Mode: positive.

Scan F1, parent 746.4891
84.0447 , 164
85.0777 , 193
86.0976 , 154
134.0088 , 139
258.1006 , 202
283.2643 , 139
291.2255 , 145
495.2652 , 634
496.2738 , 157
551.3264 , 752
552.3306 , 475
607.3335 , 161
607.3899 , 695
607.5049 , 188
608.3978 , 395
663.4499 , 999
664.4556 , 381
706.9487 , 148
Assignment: Small ions: 84.0447 C4H6NO+. Possible markers: 84.0447 (glutamate or glutamine fragment). It comes off at 779 s.

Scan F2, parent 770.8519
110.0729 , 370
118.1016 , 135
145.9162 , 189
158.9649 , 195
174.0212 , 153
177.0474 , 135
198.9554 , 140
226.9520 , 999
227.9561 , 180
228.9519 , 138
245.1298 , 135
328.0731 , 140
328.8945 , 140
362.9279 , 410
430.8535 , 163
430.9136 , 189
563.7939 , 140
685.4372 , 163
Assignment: Reads as salt cluster ion (C11H7O18F6Na10+). A better scan would help confirm this. (p = 0.88). It comes off at 794 s.

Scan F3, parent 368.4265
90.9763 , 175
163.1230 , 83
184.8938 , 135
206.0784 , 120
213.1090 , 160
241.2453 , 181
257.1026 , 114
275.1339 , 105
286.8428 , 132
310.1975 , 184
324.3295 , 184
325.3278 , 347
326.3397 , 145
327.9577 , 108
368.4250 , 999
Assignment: Tentative composition C25H54N+. A better scan would help confirm this. Some main peaks are unassigned, so the spectrum may be mixed. It comes off at 795 s.

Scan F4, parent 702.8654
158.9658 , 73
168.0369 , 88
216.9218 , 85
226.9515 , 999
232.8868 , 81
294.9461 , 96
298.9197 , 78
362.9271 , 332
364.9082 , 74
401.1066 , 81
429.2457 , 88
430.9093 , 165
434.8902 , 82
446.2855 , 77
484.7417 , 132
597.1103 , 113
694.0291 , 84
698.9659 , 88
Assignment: Reads as salt cluster ion (C10H6O16F6Na9+). A better scan would help confirm this. (p = 0.89). It comes off at 794 s.

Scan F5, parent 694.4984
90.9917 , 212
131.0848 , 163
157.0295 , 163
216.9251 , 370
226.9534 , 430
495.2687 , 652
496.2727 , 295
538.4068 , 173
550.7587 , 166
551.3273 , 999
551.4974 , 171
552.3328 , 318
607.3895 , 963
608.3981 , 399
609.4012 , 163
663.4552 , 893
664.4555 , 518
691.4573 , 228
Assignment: Neutral losses: CH5N to 663.4552. Small ions: 131.0848 C10H11+. It comes off at 791 s.

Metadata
Organism listed for the study: Homo sapiens
MS platform: maXis
Preparation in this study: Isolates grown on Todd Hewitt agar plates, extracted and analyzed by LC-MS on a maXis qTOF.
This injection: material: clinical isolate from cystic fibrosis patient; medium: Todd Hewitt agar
Title: CF Strains Todd Hewitt Agar
